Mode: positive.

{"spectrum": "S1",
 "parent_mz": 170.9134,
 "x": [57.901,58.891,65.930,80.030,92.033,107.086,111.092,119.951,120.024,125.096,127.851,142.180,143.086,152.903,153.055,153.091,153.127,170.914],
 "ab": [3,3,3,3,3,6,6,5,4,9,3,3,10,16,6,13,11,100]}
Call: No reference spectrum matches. No confident formula. Losses from the precursor: H2O to 152.903. Observed at 40.3 min.

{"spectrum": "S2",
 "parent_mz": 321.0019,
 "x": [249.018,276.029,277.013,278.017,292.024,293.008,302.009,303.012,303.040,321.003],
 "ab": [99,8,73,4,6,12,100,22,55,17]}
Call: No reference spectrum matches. No confident formula. Losses from the precursor: CO to 293.008, CO2 to 277.013. Observed at 42.7 min.

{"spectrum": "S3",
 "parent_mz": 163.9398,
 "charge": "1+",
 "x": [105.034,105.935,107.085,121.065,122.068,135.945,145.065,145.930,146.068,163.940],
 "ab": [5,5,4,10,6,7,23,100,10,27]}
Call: Likely iron adduct ion: FeC2H4O5+. Observed at 41.9 min.

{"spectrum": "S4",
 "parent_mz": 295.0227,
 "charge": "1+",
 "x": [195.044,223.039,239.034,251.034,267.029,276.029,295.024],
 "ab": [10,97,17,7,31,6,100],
 "assignment": ["C13H7O2+ loss of C3O4","","","","","","C16H7O6+ precursor"]}
Call: C16H7O6+; most likely C16H6O6 as [M+H]+. No structure assigned. Observed at 42.0 min.
Chance of each structure for C16H6O6 [M+H]+: BPDA, O=C1OC(=O)c2cc(-c3ccc4c(c3)C(=O)OC4=O)ccc21: 0.07; 8-phenylfuro[3,4-f][2]benzofuran-1,3,5,7-tetrone, O=c1oc(=O)c2c(-c3ccccc3)c3c(=O)oc(=O)c3cc12: 0.04; O=C1OC(=O)c2cccc3c2c(=O)oc(=O)c2c1cccc23: 0.04; 4-phenylfuro[3,4-e][2]benzofuran-1,3,6,8-tetrone, O=c1oc(=O)c2c1cc(-c1ccccc1)c1c(=O)oc(=O)c12: 0.04; not listed: 0.81

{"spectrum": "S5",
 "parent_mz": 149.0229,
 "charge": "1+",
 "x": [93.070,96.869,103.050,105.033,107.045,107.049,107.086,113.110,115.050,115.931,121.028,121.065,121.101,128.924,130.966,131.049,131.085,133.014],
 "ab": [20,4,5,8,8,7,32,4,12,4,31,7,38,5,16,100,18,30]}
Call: Best ion formula, uncertain: C8H5O3+. The call may need more than this one scan. Some main peaks are unassigned, so the spectrum may be mixed. Observed at 42.4 min.

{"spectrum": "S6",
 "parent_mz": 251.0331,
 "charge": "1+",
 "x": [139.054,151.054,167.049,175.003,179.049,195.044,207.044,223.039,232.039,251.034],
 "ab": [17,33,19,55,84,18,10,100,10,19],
 "assignment": ["","C12H7+ loss of C3O4","C12H7O+ loss of C3O3","","C13H7O+ loss of C2O3","C13H7O2+ loss of C2O2","","","","C15H7O4+ precursor"]}
Call: C15H7O4+; most likely C15H6O4 as [M+H]+. No structure assigned. Observed at 41.2 min.

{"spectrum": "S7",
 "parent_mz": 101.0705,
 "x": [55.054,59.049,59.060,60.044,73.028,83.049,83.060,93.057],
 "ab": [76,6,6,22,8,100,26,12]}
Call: C4H9N2O+; most likely C4H8N2O as [M+H]+. No structure assigned. Observed at 40.8 min.

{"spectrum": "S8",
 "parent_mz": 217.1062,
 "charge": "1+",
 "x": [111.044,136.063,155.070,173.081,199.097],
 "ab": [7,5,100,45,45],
 "assignment": ["C6H7O2+","","C8H11O3+ loss of C2H6O2","C8H13O4+ loss of C2H4O","C10H15O4+ loss of H2O"]}
Call: Best ion formula, uncertain: C10H17O5+. The call may need more than this one scan. Observed at 42.6 min.
Chance of each structure: bis(2-hydroxyethyl) hexanedioate, O=C(CCCCC(=O)OCCO)OCCO as [M+H-H2O]+: 0.10; Lactone G (AA-DEG), O=C1CCCCC(=O)OCCOCCO1 as [M+H]+: 0.10; 6-[2-(2-hydroxyethoxy)ethoxy]-6-oxohexanoic acid, O=C(O)CCCCC(=O)OCCOCCO as [M+H-H2O]+: 0.07; not listed: 0.73

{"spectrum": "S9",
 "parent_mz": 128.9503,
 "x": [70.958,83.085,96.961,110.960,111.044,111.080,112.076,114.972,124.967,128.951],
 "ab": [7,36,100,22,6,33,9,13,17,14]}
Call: C2H3Cl2O2+; most likely C2H2Cl2O2 as [M+H]+. No structure assigned. Observed at 41.0 min.

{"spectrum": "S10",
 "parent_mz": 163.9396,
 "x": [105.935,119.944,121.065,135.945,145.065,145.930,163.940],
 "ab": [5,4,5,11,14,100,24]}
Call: Likely inorganic or metal-containing ion. Observed at 40.7 min.

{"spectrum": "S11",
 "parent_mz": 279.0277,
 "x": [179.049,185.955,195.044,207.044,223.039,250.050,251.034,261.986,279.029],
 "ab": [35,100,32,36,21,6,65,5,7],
 "assignment": ["C13H7O+ loss of C3O4","","C13H7O2+ loss of C3O3","","","","","","C16H7O5+ precursor"]}
Call: C16H7O5+; most likely C16H6O5 as [M+H]+. No structure assigned. Observed at 41.9 min.
Chance of each structure for C16H6O5 [M+H]+: naphtho[3,2-e][2]benzofuran-1,3,6,11-tetrone, O=c1oc(=O)c2c1ccc1c(=O)c3ccccc3c(=O)c12: 0.05; naphtho[2,3-f][2]benzofuran-1,3,5,10-tetrone, O=c1oc(=O)c2cc3c(=O)c4ccccc4c(=O)c3cc12: 0.05; not listed: 0.90

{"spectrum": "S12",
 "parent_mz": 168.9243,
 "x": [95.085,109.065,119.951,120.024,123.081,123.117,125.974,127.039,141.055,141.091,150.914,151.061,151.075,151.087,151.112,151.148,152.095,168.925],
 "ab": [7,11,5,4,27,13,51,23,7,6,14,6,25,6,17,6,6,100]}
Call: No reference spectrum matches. No confident formula. Losses from the precursor: H2O to 150.914. Observed at 42.1 min.

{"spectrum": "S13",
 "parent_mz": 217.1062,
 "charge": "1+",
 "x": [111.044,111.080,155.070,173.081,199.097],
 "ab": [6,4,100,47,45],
 "assignment": ["C6H7O2+","C7H11O+","C8H11O3+ loss of C2H6O2","C8H13O4+ loss of C2H4O","C10H15O4+ loss of H2O"]}
Call: Best ion formula, uncertain: C10H17O5+. The call may need more than this one scan. Observed at 41.5 min.
Chance of each structure: bis(2-hydroxyethyl) hexanedioate, O=C(CCCCC(=O)OCCO)OCCO as [M+H-H2O]+: 0.10; Lactone G (AA-DEG), O=C1CCCCC(=O)OCCOCCO1 as [M+H]+: 0.10; 6-[2-(2-hydroxyethoxy)ethoxy]-6-oxohexanoic acid, O=C(O)CCCCC(=O)OCCOCCO as [M+H-H2O]+: 0.07; not listed: 0.73

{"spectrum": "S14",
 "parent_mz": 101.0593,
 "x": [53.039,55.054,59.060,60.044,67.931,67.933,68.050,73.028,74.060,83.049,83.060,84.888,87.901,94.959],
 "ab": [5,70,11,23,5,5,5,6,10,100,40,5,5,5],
 "assignment": ["C4H5+ loss of CH4O2","C4H7+ loss of CH2O2","","","","","","C3H5O2+ loss of C2H4","","C5H7O+ loss of H2O","","","",""]}
Call: Best ion formula, uncertain: C5H9O2+. The call may need more than this one scan. Observed at 42.4 min.

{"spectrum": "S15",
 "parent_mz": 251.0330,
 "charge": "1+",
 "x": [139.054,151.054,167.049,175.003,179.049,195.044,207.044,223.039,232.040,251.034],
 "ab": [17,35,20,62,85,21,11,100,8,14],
 "assignment": ["","C12H7+ loss of C3O4","C12H7O+ loss of C3O3","","C13H7O+ loss of C2O3","C13H7O2+ loss of C2O2","","","","C15H7O4+ precursor"]}
Call: C15H7O4+; most likely C15H6O4 as [M+H]+. No structure assigned. Observed at 42.2 min.

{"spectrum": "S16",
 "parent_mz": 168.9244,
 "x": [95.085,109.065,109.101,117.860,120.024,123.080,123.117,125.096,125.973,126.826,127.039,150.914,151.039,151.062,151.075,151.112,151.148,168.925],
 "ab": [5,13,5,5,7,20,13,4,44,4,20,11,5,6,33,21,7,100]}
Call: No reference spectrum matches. No confident formula. Losses from the precursor: H2O to 150.914. Observed at 41.1 min.

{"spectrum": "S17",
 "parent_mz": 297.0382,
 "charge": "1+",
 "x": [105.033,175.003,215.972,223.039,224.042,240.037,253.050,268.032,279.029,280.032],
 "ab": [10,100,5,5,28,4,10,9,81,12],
 "assignment": ["","","","","","","C15H9O4+ loss of CO2","","",""]}
Call: C16H9O6+; most likely C16H8O6 as [M+H]+. No structure assigned. Observed at 41.6 min.

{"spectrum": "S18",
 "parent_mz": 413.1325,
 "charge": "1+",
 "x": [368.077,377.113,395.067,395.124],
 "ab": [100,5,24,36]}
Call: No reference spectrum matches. Ranked ion formulas (unconfirmed): C21H21N2O7+ (score 0.36, explains 71%). Losses from the precursor: H2O to 395.124, C2H7N to 368.077. Observed at 42.6 min.

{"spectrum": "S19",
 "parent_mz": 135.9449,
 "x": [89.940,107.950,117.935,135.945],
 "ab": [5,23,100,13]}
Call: Likely inorganic or metal-containing ion. Observed at 41.9 min.

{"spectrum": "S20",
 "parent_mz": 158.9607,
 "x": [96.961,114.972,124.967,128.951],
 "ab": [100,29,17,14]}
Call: Likely inorganic or metal-containing ion. Observed at 41.4 min.

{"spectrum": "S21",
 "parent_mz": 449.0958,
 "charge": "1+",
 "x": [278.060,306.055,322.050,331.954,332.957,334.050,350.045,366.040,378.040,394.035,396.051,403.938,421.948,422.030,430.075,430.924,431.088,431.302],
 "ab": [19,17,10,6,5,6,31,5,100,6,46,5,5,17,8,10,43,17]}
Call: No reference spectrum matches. Ranked ion formulas (unconfirmed): C23H17N2O8+ (score 0.18, explains 63%). Losses from the precursor: H2O to 431.088. Observed at 40.9 min.

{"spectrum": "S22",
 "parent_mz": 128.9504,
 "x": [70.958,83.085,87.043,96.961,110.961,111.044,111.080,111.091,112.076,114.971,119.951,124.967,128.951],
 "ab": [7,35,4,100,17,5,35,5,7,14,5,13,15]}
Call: C2H3Cl2O2+; most likely C2H2Cl2O2 as [M+H]+. No structure assigned. Observed at 42.0 min.

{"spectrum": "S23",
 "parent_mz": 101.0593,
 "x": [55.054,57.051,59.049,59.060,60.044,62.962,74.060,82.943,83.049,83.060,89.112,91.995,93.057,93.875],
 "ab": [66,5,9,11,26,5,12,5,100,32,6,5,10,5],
 "assignment": ["C4H7+ loss of CH2O2","","C3H7O+ loss of C2H2O","","","","","","C5H7O+ loss of H2O","","","","",""]}
Call: Best ion formula, uncertain: C5H9O2+. The call may need more than this one scan. Observed at 40.6 min.

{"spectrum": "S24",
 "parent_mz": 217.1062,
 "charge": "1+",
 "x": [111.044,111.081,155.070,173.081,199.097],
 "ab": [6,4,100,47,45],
 "assignment": ["C6H7O2+","C7H11O+","C8H11O3+ loss of C2H6O2","C8H13O4+ loss of C2H4O","C10H15O4+ loss of H2O"]}
Call: Best ion formula, uncertain: C10H17O5+. The call may need more than this one scan. Observed at 40.5 min.
Chance of each structure: bis(2-hydroxyethyl) hexanedioate, O=C(CCCCC(=O)OCCO)OCCO as [M+H-H2O]+: 0.10; Lactone G (AA-DEG), O=C1CCCCC(=O)OCCOCCO1 as [M+H]+: 0.10; 6-[2-(2-hydroxyethoxy)ethoxy]-6-oxohexanoic acid, O=C(O)CCCCC(=O)OCCOCCO as [M+H-H2O]+: 0.07; not listed: 0.73

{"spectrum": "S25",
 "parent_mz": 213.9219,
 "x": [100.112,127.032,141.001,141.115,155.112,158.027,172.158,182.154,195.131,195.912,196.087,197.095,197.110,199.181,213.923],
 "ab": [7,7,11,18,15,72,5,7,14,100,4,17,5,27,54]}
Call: C5H3Cl3NO2+; most likely C5H2Cl3NO2 as [M+H]+. No structure assigned. Some main peaks are unassigned, so the spectrum may be mixed. Observed at 40.2 min.

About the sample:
Source given for the study: environmental samples
MS platform: LTQ Orbitrap Velos Pro
Sample metadata: microcosm type: biotic; setting: Laurel stream; material: stream water; treatment: DBNPA biocide; health: hydraulic fracturing impacted; time: day 21
Project: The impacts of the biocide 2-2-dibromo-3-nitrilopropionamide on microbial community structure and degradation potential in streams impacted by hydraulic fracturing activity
